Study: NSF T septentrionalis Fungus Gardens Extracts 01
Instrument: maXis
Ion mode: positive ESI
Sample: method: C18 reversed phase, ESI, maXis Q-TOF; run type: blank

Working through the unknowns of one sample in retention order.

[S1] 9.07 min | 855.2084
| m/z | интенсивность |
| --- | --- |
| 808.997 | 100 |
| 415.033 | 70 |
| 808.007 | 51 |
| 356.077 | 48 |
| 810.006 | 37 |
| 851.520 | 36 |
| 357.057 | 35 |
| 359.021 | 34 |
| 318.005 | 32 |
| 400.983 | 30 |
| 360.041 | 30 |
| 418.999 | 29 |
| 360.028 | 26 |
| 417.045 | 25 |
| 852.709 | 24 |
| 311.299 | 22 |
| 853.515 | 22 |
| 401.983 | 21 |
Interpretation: Tentative composition C42H40NaO18+.

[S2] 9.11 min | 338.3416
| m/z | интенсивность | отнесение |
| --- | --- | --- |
| 256.263 | 100 | C16H34NO+ (C6H10 lost) |
| 257.266 | 15 |  |
| 338.342 | 11 | C22H44NO+ (precursor) |
Interpretation: Likely N-cyclohexylhexadecanamide, CCCCCCCCCCCCCCCC(=O)NC1CCCCC1 or a close isomer (C22H43NO, [M+H]+). Confidence 0.75.
Possible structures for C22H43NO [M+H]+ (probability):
  75% N-cyclohexylhexadecanamide, CCCCCCCCCCCCCCCC(=O)NC1CCCCC1
  25% not listed

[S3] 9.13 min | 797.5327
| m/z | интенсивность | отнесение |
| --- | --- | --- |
| 195.002 | 100 | C3H9NaO6P+ |
| 603.530 | 55 | C37H72NaO4+ |
| 632.571 | 26 |  |
| 625.531 | 21 |  |
| 742.515 | 20 | C41H75O9P+• |
| 475.005 | 19 |  |
| 474.755 | 19 |  |
| 697.445 | 18 |  |
| 457.241 | 18 |  |
| 751.535 | 17 |  |
| 471.910 | 16 |  |
| 259.901 | 16 |  |
| 196.000 | 16 |  |
| 626.516 | 16 |  |
| 654.553 | 16 | C41H75NaO4+• |
| 475.999 | 15 |  |
| 739.432 | 15 |  |
| 195.056 | 15 |  |
Interpretation: The ion is C42H79NaO10P+. This scan alone may not settle the call. Confidence 0.92.

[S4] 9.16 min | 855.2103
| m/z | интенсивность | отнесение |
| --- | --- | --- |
| 415.039 | 100 |  |
| 359.027 | 68 |  |
| 355.067 | 48 |  |
| 416.039 | 47 |  |
| 417.029 | 43 |  |
| 285.013 | 40 |  |
| 809.003 | 38 |  |
| 490.058 | 37 |  |
| 356.065 | 34 | C20H13NaO5+• |
| 429.084 | 31 | C12H22NaO15+ |
| 489.056 | 28 | C27H14NaO8+ |
| 357.047 | 25 |  |
| 223.065 | 23 |  |
| 360.031 | 23 |  |
| 400.985 | 22 |  |
| 475.008 | 22 |  |
| 345.977 | 21 | C9H7NaO13+• |
| 358.054 | 21 | C14H14O11+• |
Interpretation: Tentative composition C42H40NaO18+. This scan alone may not settle the call. Confidence 0.79.

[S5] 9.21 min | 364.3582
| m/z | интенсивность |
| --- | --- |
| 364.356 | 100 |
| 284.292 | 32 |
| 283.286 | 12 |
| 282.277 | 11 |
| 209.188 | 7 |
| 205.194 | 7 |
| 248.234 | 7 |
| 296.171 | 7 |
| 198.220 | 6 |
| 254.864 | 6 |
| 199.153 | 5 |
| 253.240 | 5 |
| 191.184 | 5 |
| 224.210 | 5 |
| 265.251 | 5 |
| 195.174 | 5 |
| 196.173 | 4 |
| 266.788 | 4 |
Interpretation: Tentative composition C24H46NO+. This scan alone may not settle the call.

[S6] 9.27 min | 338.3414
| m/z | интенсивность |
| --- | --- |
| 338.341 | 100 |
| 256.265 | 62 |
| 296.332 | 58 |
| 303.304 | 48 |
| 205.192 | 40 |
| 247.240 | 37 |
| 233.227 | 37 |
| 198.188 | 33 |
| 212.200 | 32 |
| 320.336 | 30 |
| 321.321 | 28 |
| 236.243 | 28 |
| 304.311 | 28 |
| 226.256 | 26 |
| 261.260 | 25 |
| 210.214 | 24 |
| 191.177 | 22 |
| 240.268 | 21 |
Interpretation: Tentative composition C22H44NO+.

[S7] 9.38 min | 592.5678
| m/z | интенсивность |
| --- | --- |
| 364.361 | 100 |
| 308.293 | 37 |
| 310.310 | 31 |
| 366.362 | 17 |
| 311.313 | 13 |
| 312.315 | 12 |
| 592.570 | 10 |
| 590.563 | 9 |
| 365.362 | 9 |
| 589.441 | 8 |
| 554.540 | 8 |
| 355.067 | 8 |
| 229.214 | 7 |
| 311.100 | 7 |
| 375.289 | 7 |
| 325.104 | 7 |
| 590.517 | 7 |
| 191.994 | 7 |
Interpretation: Tentative composition C38H74NO3+. This scan alone may not settle the call. Some main peaks are unassigned, so the spectrum may be mixed.

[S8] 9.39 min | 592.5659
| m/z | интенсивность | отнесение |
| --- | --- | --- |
| 364.358 | 100 | C24H46NO+ |
| 365.358 | 31 |  |
| 310.305 | 26 |  |
| 308.300 | 20 |  |
| 589.560 | 13 |  |
| 309.302 | 9 |  |
| 590.573 | 9 |  |
| 173.139 | 7 |  |
| 576.553 | 5 |  |
| 363.297 | 5 |  |
| 338.206 | 5 |  |
| 266.188 | 5 |  |
| 553.460 | 5 |  |
| 551.558 | 5 |  |
| 592.568 | 4 | C38H74NO3+ (precursor) |
| 387.344 | 4 |  |
| 590.531 | 4 |  |
| 253.159 | 4 |  |
Interpretation: Tentative composition C38H74NO3+. Confidence 0.74.

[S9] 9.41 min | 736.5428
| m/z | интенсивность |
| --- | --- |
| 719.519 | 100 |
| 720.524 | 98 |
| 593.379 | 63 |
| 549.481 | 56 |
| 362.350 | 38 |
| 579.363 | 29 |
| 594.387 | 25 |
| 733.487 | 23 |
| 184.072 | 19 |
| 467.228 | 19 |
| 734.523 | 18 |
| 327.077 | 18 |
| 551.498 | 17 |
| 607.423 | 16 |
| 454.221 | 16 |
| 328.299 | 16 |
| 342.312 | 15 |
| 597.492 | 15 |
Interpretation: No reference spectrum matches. Candidate ion formulas, none certain: C39H75N3NaO8+ (score 0.09, explains 80%). Neutral losses: NH3 to 719.519.

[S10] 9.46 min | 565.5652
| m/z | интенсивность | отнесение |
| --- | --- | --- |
| 282.278 | 100 | C18H36NO+ |
| 310.311 | 100 | C20H40NO+ |
| 311.315 | 25 |  |
| 309.327 | 21 | C20H41N2+ |
| 283.279 | 20 |  |
| 327.334 | 20 |  |
| 308.296 | 17 | C20H38NO+ |
| 281.298 | 17 |  |
| 299.306 | 14 | C18H39N2O+ |
| 563.425 | 8 |  |
| 363.169 | 7 |  |
| 562.527 | 7 |  |
| 300.319 | 7 |  |
| 309.302 | 7 |  |
| 171.079 | 5 |  |
| 238.224 | 5 |  |
| 563.528 | 5 |  |
| 284.291 | 5 |  |
Interpretation: Likely N-[2-(hexadecanoylamino)ethyl]octadecanamide, CCCCCCCCCCCCCCCCCC(=O)NCCNC(=O)CCCCCCCCCCCCCCC or a close isomer (C36H72N2O2, [M+H]+). This scan alone may not settle the call. Confidence 0.74.
Possible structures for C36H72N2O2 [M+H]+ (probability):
  74% N-[2-(hexadecanoylamino)ethyl]octadecanamide, CCCCCCCCCCCCCCCCCC(=O)NCCNC(=O)CCCCCCCCCCCCCCC
  26% not listed

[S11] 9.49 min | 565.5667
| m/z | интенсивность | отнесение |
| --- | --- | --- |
| 282.279 | 100 | C18H36NO+ |
| 310.310 | 73 | C20H40NO+ |
| 311.314 | 22 |  |
| 283.283 | 17 |  |
| 281.296 | 14 | C18H37N2+ |
| 309.327 | 14 | C20H41N2+ |
| 299.306 | 11 | C18H39N2O+ |
| 327.339 | 11 |  |
| 308.300 | 7 |  |
| 328.346 | 3 |  |
| 563.537 | 3 |  |
| 284.283 | 3 |  |
| 300.311 | 2 |  |
Interpretation: Likely N-[2-(hexadecanoylamino)ethyl]octadecanamide, CCCCCCCCCCCCCCCCCC(=O)NCCNC(=O)CCCCCCCCCCCCCCC or a close isomer (C36H72N2O2, [M+H]+). Class: Fatty Acyls. Confidence 0.73.
Possible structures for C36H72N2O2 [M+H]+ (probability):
  73% N-[2-(hexadecanoylamino)ethyl]octadecanamide, CCCCCCCCCCCCCCCCCC(=O)NCCNC(=O)CCCCCCCCCCCCCCC
  27% not listed

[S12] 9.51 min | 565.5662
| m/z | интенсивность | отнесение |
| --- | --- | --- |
| 282.278 | 100 | C18H36NO+ |
| 310.310 | 88 | C20H40NO+ |
| 311.313 | 23 |  |
| 283.284 | 21 |  |
| 327.336 | 14 | C20H43N2O+ |
| 299.304 | 11 | C18H39N2O+ |
| 309.325 | 10 | C20H41N2+ |
| 281.295 | 9 | C18H37N2+ |
| 308.295 | 4 | C20H38NO+ |
| 328.341 | 3 |  |
| 312.317 | 3 |  |
| 309.299 | 3 |  |
| 565.561 | 2 | C36H73N2O2+ (precursor) |
| 284.288 | 2 |  |
Interpretation: Likely N-[2-(hexadecanoylamino)ethyl]octadecanamide, CCCCCCCCCCCCCCCCCC(=O)NCCNC(=O)CCCCCCCCCCCCCCC or a close isomer (C36H72N2O2, [M+H]+). Confidence 0.73.
Possible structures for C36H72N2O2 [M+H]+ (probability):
  73% N-[2-(hexadecanoylamino)ethyl]octadecanamide, CCCCCCCCCCCCCCCCCC(=O)NCCNC(=O)CCCCCCCCCCCCCCC
  27% not listed

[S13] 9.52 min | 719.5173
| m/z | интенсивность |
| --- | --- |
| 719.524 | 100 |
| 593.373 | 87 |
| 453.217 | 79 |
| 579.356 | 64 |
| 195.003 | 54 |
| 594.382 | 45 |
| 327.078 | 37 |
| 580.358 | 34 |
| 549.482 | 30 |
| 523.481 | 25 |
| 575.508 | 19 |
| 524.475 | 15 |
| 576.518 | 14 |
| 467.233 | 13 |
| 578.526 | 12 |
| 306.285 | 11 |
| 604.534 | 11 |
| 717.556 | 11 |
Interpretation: Tentative composition C39H76O9P+. This scan alone may not settle the call. Some main peaks are unassigned, so the spectrum may be mixed.

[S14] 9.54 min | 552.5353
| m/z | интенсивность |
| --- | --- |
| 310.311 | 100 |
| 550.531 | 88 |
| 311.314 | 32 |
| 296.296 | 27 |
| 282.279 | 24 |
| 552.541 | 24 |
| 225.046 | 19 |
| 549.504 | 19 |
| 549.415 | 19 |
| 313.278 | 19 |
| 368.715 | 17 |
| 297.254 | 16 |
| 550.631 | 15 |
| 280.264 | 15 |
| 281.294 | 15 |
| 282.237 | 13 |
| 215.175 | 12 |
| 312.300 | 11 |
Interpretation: Tentative composition C35H70NO3+.

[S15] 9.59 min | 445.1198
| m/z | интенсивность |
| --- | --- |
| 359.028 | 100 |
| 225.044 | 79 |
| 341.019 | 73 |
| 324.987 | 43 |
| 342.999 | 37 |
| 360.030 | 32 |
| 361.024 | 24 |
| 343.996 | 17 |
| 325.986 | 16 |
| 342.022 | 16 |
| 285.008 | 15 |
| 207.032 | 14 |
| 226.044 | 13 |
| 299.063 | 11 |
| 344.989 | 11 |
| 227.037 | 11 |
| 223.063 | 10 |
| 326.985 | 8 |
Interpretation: Likely siloxane background ion. Confidence 0.95.

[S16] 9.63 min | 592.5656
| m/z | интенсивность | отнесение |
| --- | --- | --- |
| 336.326 | 100 | C22H42NO+ |
| 364.356 | 75 | C24H46NO+ |
| 365.357 | 20 |  |
| 337.328 | 18 |  |
| 310.308 | 11 |  |
| 308.297 | 11 |  |
| 309.297 | 10 |  |
| 282.279 | 6 | C18H36NO+ |
| 254.245 | 6 |  |
| 590.560 | 6 |  |
| 589.561 | 5 |  |
| 589.548 | 5 |  |
| 311.314 | 4 |  |
| 252.232 | 3 |  |
| 271.209 | 3 |  |
| 589.444 | 3 |  |
| 187.145 | 3 |  |
| 236.209 | 3 |  |
Interpretation: Tentative composition C38H74NO3+. This scan alone may not settle the call. Confidence 0.79.

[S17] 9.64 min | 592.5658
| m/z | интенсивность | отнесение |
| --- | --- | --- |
| 364.356 | 100 | C24H46NO+ |
| 336.324 | 98 |  |
| 308.294 | 40 | C20H38NO+ |
| 337.333 | 25 |  |
| 365.364 | 23 |  |
| 310.312 | 20 |  |
| 590.561 | 11 |  |
| 589.552 | 10 |  |
| 282.279 | 9 | C18H36NO+ |
| 219.210 | 8 | C16H27+ |
| 309.303 | 6 |  |
| 590.429 | 6 |  |
| 364.405 | 5 |  |
| 590.470 | 5 |  |
| 254.246 | 4 |  |
| 222.052 | 4 |  |
| 592.570 | 4 | C38H74NO3+ (precursor) |
| 328.319 | 4 |  |
Interpretation: Likely formula C38H73NO3 ([M+H]+, ion C38H74NO3+). Confidence 0.71.

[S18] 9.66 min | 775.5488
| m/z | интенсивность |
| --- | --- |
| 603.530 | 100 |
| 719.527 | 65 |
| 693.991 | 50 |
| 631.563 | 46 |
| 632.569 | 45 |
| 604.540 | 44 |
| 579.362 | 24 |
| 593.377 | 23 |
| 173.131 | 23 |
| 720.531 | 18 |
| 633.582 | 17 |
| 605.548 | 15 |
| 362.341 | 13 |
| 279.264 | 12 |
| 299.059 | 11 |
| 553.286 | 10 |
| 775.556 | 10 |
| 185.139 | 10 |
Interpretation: Tentative composition C42H80O10P+.

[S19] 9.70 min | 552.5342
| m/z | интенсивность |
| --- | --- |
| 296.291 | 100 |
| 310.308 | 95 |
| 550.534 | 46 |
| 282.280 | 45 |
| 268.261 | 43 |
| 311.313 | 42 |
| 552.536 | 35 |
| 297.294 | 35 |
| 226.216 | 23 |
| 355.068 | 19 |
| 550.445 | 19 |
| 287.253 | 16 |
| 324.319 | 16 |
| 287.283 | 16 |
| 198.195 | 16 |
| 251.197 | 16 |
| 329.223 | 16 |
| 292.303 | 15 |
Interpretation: Tentative composition C35H70NO3+.

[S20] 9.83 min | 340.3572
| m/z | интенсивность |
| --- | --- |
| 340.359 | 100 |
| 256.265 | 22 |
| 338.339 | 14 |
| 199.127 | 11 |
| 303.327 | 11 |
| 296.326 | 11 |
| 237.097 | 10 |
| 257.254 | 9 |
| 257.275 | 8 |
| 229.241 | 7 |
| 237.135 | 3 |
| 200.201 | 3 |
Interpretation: The ion is C22H46NO+. This scan alone may not settle the call.

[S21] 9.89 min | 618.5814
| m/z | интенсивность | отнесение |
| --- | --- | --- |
| 336.325 | 100 | C22H42NO+ |
| 364.355 | 99 | C24H46NO+ |
| 362.342 | 50 | C24H44NO+ |
| 365.365 | 40 |  |
| 363.351 | 31 |  |
| 282.277 | 27 |  |
| 615.550 | 22 |  |
| 616.482 | 18 |  |
| 206.153 | 18 |  |
| 452.413 | 16 |  |
| 273.158 | 14 |  |
| 251.187 | 14 | C15H25NO2+• |
| 176.079 | 14 |  |
| 337.330 | 14 |  |
| 211.011 | 13 |  |
| 322.254 | 13 |  |
| 285.126 | 12 |  |
| 616.539 | 12 |  |
Interpretation: Tentative composition C40H76NO3+. Confidence 0.57.

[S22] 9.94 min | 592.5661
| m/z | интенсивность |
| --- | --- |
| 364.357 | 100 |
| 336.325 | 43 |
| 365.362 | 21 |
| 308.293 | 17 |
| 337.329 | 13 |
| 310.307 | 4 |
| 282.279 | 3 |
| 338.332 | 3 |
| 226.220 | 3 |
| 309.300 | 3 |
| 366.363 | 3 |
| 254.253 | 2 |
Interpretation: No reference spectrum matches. Candidate ion formulas, none certain: C38H74NO3+ (score 0.80, explains 44%). The first would be C38H73NO3 as [M+H]+. Under C38H74NO3+: fragments: 364.357 C24H46NO+, 336.325 C22H42NO+, 308.293 C20H38NO+.

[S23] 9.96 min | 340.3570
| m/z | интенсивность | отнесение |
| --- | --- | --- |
| 340.359 | 100 | C22H46NO+ (precursor) |
| 256.264 | 25 | C16H34NO+ (C6H12 lost) |
| 257.270 | 4 |  |
| 338.341 | 4 |  |
| 296.157 | 2 |  |
| 287.197 | 2 |  |
| 265.251 | 2 |  |
| 258.272 | 2 |  |
| 296.329 | 1 |  |
Interpretation: The ion is C22H46NO+. This scan alone may not settle the call. Confidence 0.92.

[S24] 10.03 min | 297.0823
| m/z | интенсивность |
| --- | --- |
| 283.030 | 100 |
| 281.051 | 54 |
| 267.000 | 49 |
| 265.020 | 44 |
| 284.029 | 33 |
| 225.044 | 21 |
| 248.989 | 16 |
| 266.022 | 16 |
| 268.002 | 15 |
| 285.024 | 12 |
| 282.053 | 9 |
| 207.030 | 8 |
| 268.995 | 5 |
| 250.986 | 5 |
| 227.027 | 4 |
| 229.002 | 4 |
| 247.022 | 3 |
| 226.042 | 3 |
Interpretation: Likely siloxane background ion. This scan alone may not settle the call. Confidence 0.93.

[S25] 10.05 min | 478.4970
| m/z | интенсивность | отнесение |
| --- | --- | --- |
| 396.419 | 100 | C26H54NO+ (C6H10 lost) |
| 478.499 | 36 | C32H64NO+ (precursor) |
| 397.423 | 22 |  |
| 398.419 | 5 |  |
| 476.429 | 5 |  |
| 256.263 | 3 |  |
| 227.039 | 2 |  |
Interpretation: Tentative composition C32H64NO+. Confidence 0.75.
Possible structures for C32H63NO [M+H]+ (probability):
  10% CCCCCCCCCCCCCCCCCCCCCCCCCC(=O)NC1CCCCC1 (in silico)
  90% not listed
